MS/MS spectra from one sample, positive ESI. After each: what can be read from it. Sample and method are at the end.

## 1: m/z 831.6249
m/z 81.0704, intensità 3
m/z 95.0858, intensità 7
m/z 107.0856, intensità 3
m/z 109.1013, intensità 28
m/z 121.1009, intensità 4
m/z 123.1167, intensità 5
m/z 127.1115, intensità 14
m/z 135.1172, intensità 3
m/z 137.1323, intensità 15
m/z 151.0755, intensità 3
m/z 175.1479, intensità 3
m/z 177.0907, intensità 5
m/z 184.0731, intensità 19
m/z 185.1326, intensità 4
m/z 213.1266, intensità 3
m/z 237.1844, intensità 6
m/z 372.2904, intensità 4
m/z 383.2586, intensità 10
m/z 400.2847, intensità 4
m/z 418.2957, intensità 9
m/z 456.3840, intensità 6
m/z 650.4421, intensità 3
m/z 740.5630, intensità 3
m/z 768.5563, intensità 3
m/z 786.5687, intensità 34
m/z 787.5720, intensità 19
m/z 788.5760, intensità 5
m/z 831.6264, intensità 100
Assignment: Losses from the precursor: C2H7N to 786.5687, C3H9NO2 to 740.5630. Small ions: 109.1013 C8H13+, 107.0856 C8H11+, 95.0858 C7H11+, 81.0704 C6H9+. RT = 18.0 min

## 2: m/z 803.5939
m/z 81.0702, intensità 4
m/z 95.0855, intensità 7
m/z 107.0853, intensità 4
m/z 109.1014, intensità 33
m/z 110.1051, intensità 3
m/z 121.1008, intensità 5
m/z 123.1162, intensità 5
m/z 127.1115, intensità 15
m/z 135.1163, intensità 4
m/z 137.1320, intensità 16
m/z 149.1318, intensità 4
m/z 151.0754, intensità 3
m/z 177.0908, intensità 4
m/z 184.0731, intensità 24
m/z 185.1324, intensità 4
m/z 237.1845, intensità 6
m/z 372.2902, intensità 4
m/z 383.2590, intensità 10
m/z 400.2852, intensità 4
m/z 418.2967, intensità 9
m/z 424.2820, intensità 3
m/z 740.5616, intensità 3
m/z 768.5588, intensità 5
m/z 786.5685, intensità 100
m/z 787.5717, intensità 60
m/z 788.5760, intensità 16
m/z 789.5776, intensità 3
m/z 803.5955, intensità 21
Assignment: Losses from the precursor: NH3 to 786.5685. Small ions: 109.1014 C8H13+, 95.0855 C7H11+. RT = 18.0 min

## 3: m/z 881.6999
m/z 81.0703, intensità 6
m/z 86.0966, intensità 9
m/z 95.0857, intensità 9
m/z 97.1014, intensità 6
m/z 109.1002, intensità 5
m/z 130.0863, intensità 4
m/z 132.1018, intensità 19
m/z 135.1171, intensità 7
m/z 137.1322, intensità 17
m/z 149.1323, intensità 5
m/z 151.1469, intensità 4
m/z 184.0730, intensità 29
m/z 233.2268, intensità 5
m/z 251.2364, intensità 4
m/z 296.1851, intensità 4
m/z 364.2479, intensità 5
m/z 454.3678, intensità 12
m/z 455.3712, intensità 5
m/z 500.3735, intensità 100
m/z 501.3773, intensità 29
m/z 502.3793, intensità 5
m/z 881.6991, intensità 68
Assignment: Small ions: 149.1323 C11H17+, 97.1014 C7H13+, 95.0857 C7H11+, 86.0966 C5H12N+, 81.0703 C6H9+. RT = 18.2 min

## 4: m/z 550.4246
m/z 81.0703, intensità 5 (C6H9+)
m/z 95.0857, intensità 10 (C7H11+)
m/z 96.0892, intensità 1
m/z 109.1012, intensità 2 (C8H13+)
m/z 123.1164, intensità 1
m/z 135.1165, intensità 1
m/z 137.1322, intensità 19
m/z 138.1357, intensità 2
m/z 192.1014, intensità 1 (C11H14NO2+)
m/z 227.1296, intensità 1
m/z 245.1408, intensità 2
m/z 246.1463, intensità 1
m/z 277.1669, intensità 16
m/z 278.1704, intensità 3
m/z 314.2113, intensità 1 (C20H28NO2+)
m/z 346.2380, intensità 1 (C21H32NO3+)
m/z 364.2640, intensità 1
m/z 382.2735, intensità 4 (C25H36NO2+ loss of C11H20O)
m/z 383.2771, intensità 1
m/z 394.2743, intensità 1 (C26H36NO2+ loss of C10H20O)
m/z 412.2855, intensità 1 (C26H38NO3+ loss of C10H18)
m/z 414.3004, intensità 7 (C26H40NO3+ loss of C10H16)
m/z 415.3037, intensità 2
m/z 426.3007, intensità 1
m/z 500.3893, intensità 1 (C35H50NO+ loss of CH6O2)
m/z 518.3992, intensità 7 (C35H52NO2+ loss of CH4O)
m/z 519.4034, intensità 3
m/z 550.4258, intensità 100 (precursor)
Assignment: Ion C36H56NO3+, likely [M+H]+ of C36H55NO3; structure open. RT = 18.2 min

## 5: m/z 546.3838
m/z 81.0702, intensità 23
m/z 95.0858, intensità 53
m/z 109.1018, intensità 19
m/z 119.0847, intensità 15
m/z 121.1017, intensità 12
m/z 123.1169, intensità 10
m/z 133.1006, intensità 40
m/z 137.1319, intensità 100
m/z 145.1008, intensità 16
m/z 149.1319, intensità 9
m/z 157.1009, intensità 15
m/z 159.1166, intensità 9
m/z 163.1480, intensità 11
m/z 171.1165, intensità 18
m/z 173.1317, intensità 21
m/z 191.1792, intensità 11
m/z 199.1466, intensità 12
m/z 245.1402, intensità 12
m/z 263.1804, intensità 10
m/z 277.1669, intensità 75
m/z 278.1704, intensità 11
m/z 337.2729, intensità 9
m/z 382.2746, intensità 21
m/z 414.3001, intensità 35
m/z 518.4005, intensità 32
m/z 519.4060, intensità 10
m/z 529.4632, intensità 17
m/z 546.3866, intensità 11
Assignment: Small ions: 171.1165 C13H15+, 163.1480 C12H19+, 159.1166 C12H15+, 157.1009 C12H13+, 145.1008 C11H13+, 133.1006 C10H13+, 109.1018 C8H13+, 95.0858 C7H11+, 81.0702 C6H9+. Tentative formulas, best first: C29H56NO6S+ 0.09. RT = 18.3 min

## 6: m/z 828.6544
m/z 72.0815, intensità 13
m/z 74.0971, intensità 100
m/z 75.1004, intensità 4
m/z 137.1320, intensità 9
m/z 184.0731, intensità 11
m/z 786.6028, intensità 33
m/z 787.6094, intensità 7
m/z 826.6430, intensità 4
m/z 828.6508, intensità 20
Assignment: Losses from the precursor: C3H6 to 786.6028. Small ions: 74.0971 C4H12N+, 72.0815 C4H10N+. RT = 21.6 min

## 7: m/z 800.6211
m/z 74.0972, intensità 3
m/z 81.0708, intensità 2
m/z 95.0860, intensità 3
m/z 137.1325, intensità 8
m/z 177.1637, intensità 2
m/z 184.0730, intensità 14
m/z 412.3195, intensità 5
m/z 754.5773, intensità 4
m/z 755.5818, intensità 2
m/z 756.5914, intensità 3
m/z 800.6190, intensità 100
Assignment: Losses from the precursor: C2H6O to 754.5773. Small ions: 95.0860 C7H11+, 81.0708 C6H9+, 74.0972 C4H12N+. RT = 21.6 min

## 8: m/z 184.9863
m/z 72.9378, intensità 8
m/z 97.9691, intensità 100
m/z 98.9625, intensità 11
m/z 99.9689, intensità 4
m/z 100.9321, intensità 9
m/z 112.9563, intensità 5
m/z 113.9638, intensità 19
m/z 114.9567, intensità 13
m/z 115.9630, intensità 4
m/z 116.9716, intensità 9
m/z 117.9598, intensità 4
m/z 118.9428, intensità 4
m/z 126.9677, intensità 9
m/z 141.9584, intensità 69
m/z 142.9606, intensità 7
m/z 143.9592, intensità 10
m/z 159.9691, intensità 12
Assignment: Likely inorganic or metal-containing ion. RT = 22.5 min

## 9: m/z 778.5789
m/z 168.0781, intensità 26 (C5H15NO3P+)
m/z 184.0728, intensità 100 (C5H15NO4P+)
m/z 185.0762, intensità 5
m/z 381.3524, intensità 2
m/z 776.6235, intensità 2
m/z 778.5755, intensità 10 (precursor)
Assignment: Ion formula probably C45H81NO7P+. RT = 24.7 min

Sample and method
Organism: Tethya (sponge)
Method: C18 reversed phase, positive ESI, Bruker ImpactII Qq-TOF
Material: frozen sponge tissue
Extract: dichloromethane-methanol (1:1)
Setting: Solomon Islands
Study: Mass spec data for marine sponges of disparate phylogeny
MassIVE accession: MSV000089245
